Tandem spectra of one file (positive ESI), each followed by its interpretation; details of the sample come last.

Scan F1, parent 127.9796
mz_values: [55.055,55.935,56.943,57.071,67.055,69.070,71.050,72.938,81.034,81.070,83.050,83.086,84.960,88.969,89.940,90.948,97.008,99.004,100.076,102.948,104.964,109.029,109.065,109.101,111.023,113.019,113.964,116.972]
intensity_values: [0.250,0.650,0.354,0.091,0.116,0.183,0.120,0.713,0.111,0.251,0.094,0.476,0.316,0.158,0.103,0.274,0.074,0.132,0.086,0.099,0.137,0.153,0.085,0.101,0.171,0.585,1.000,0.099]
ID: Probably not a sample metabolite as such: iron adduct ion, FeC3H6NO+. Elutes at 20.3 min.

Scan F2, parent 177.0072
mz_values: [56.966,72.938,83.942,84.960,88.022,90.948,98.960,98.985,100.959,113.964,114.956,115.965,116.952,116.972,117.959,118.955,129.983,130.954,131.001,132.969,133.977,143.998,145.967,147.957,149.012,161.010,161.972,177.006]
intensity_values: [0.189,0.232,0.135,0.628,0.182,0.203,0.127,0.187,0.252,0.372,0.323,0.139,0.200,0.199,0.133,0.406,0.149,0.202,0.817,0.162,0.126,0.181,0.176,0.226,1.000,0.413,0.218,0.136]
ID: Likely inorganic or metal-containing ion. Elutes at 20.3 min.

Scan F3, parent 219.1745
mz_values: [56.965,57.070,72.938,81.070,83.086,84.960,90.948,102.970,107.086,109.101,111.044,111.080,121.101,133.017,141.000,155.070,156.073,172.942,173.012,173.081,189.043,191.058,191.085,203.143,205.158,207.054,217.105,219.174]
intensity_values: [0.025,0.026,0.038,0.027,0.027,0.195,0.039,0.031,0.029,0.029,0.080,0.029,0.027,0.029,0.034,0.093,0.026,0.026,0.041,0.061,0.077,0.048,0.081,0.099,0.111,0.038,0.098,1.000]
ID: The ion is C15H23O+. Elutes at 20.3 min.

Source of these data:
Species: Nelumbo nucifera
MS platform: Q Exactive
Study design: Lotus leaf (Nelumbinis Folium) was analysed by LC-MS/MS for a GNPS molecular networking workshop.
Sample: material: leaf; method: Q Exactive
Dataset: Workshop molecular network
Keywords: Lotus leaf (Nelumbinis Folium), GNPS
